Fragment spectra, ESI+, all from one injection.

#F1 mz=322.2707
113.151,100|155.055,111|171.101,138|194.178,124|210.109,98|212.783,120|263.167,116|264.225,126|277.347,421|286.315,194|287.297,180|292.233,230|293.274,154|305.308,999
Composition C18H37NNaO2+; not identified further. This ion alone may not settle the call. Much of the strong signal is not assigned to this ion. Retention time: 22.6 min.

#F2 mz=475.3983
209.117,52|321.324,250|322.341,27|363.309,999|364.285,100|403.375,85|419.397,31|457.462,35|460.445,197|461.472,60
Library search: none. Candidate ion formulas, none certain: C27H55O6+ (score 0.23, explains 31%). Retention time: 22.6 min.

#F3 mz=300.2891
95.085,30 <C7H11+>|97.101,11|109.101,22 <C8H13+>|123.117,15 <C9H15+>|137.132,9|239.237,47 <C16H31O+ loss of C2H7NO>|270.279,30 <C17H36NO+ loss of CH2O>|282.279,131 <C18H36NO+ loss of H2O>|283.263,359 <C18H35O2+ loss of NH3>|300.289,999 <precursor>
[M+H]+ of C18H37NO2; probably Palmitoylethanolamide, CCCCCCCCCCCCCCCC(=O)NCCO or a near isomer. Likely class: Organonitrogen compounds. (p = 0.74). Retention time: 22.6 min.
Possible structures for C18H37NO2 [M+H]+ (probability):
0.74 Palmitoylethanolamide, CCCCCCCCCCCCCCCC(=O)NCCO
0.04 2-aminoethyl hexadecanoate, CCCCCCCCCCCCCCCC(=O)OCCN
0.22 something else

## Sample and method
Sample origin: Homo sapiens
MS platform: LTQ Orbitrap Velos
Study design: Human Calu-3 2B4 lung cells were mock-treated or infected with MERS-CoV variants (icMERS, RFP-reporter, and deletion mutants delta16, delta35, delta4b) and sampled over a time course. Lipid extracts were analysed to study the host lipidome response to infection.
Treatment: mock infection
Material: Calu-3 2B4 cells
Method: lipidomics, positive mode
Time: 7 hours
Dataset: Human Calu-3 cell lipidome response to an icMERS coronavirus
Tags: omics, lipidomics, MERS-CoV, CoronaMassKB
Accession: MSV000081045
